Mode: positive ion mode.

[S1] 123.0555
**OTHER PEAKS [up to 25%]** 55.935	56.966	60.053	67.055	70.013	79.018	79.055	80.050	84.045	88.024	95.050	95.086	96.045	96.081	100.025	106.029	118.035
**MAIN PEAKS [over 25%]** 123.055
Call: Likely Nicotinamide, NC(=O)c1cccnc1 (C6H6N2O, [M+H]+). Likely class: Pyridines and derivatives. Observed at 0.5 min.
Structure candidates for C6H6N2O [M+H]+, most likely first: Nicotinamide, NC(=O)c1cccnc1, p=0.83; not listed, p=0.17
Assigned peaks: 67.055 = C5H7+ (CN2O lost); 79.018 = C5H3O+ (CH4N2 lost); 80.050 = C5H6N+ (HNCO lost); 84.045 = C4H6NO+ (C2HN lost); 96.045 = C5H6NO+ (HCN lost); 106.029 = C6H4NO+ (NH3 lost); 123.055 = C6H7N2O+ precursor

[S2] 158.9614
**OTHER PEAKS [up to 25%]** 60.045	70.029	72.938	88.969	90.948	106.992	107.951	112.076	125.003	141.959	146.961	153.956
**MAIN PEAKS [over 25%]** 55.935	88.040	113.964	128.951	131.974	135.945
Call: Likely inorganic or metal-containing ion. Observed at 0.5 min.

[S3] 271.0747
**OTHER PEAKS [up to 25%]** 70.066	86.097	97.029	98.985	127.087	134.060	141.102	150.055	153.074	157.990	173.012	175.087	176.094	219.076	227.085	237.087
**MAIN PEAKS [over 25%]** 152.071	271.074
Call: Ion C11H15N2O4S+, likely [M+H]+ of C11H14N2O4S; structure open. Observed at 0.5 min.
Structure candidates for C11H14N2O4S [M+H]+, most likely first: Cc1ncc(CO)c(C2NC(C(=O)O)CS2)c1O, p=0.23; Cc1ncc(CO)c(C=NC(CS)C(=O)O)c1O (in silico), p=0.04; not listed, p=0.73
Assigned peaks: 70.066 = C4H8N+; 86.097 = C5H12N+; 97.029 = C5H5O2+; 127.087 = C6H11N2O+; 134.060 = C8H8NO+; 141.102 = C7H13N2O+; 150.055 = C8H8NO2+; 152.071 = C8H10NO2+; 175.087 = C10H11N2O+ (CH4O3S lost); 176.094 = C10H12N2O+•; 219.076 = C11H11N2O3+ (H4OS lost); 227.085 = C10H15N2O2S+ (CO2 lost); 237.087 = C11H13N2O4+ (H2S lost); 271.074 = C11H15N2O4S+ precursor

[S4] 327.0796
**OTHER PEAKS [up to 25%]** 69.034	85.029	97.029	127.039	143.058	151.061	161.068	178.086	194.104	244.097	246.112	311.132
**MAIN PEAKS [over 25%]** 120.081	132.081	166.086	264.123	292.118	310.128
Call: Ion formula C11H16N2NaO8+; adduct and structure open. A better scan would help confirm this. Much of the strong signal is not assigned to this ion. Observed at 0.5 min.

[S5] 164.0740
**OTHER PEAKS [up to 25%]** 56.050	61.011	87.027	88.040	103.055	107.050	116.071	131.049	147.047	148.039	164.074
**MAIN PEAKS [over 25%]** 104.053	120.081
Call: Ion formula C6H14NO2S+; adduct and structure open. Observed at 0.5 min.

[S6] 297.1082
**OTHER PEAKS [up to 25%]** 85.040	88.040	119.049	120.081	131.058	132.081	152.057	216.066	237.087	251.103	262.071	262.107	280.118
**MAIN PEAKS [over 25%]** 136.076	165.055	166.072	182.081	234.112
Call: Tentatively Aspartyltyrosine, NC(CC(=O)O)C(=O)NC(Cc1ccc(O)cc1)C(=O)O or a related isomer (C13H16N2O6, [M+H]+). Likely class: Carboxylic acids and derivatives. Observed at 0.5 min.
Structure candidates for C13H16N2O6 [M+H]+, most likely first: Aspartyltyrosine, NC(CC(=O)O)C(=O)NC(Cc1ccc(O)cc1)C(=O)O, p=0.61; NC(CC(=O)NC(Cc1ccc(O)cc1)C(=O)O)C(=O)O, p=0.08; not listed, p=0.31
Assigned peaks: 85.040 = C3H5N2O+; 88.040 = C3H6NO2+; 119.049 = C8H7O+; 120.081 = C8H10N+; 132.081 = C9H10N+; 136.076 = C8H10NO+; 152.057 = C4H10NO5+; 165.055 = C9H9O3+; 166.072 = C5H12NO5+; 182.081 = C9H12NO3+; 216.066 = C12H10NO3+ (CH7NO3 lost); 237.087 = C11H13N2O4+ (C2H4O2 lost); 251.103 = C12H15N2O4+ (CH2O2 lost); 262.071 = C13H12NO5+ (H2O + NH3 lost)

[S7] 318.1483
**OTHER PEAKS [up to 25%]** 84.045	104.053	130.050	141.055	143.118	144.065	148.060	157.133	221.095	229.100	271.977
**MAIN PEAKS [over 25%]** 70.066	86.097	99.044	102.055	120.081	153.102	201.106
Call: Tentatively Pro-Met-Ala, CSCCC(NC(=O)C1CCCN1)C(=O)NC(C)C(=O)O or a related isomer (C13H23N3O4S, [M+H]+). Likely class: Carboxylic acids and derivatives. Observed at 0.5 min.
Structure candidates for C13H23N3O4S [M+H]+, most likely first: Pro-Met-Ala, CSCCC(NC(=O)C1CCCN1)C(=O)NC(C)C(=O)O, p=0.62; not listed, p=0.38
Assigned peaks: 70.066 = C4H8N+; 84.045 = C4H6NO+; 86.097 = C5H12N+; 99.044 = C5H7O2+; 102.055 = C4H8NO2+; 104.053 = C4H10NS+; 120.081 = C8H10N+; 130.050 = C5H8NO3+; 141.055 = C7H9O3+; 143.118 = C7H15N2O+; 144.065 = C6H10NO3+; 148.060 = C5H10NO4+; 153.102 = C8H13N2O+; 157.133 = C8H17N2O+; 201.106 = C9H17N2OS+; 221.095 = C8H17N2O3S+ (C5H7NO lost); 229.100 = C10H17N2O2S+ (C3H7NO2 lost)

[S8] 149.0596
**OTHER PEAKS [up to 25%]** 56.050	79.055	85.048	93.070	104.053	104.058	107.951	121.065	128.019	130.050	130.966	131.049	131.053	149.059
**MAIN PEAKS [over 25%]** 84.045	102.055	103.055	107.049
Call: Ion C9H9O2+, likely [M+H]+ of C9H8O2; structure open. Much of the strong signal is not assigned to this ion. Observed at 0.5 min.

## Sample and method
Source: Homo sapiens
Acquired on: Q Exactive
Study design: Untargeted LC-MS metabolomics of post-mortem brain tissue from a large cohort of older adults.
Material: brain tissue
Title: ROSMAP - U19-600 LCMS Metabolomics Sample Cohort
Keywords: brain
Repository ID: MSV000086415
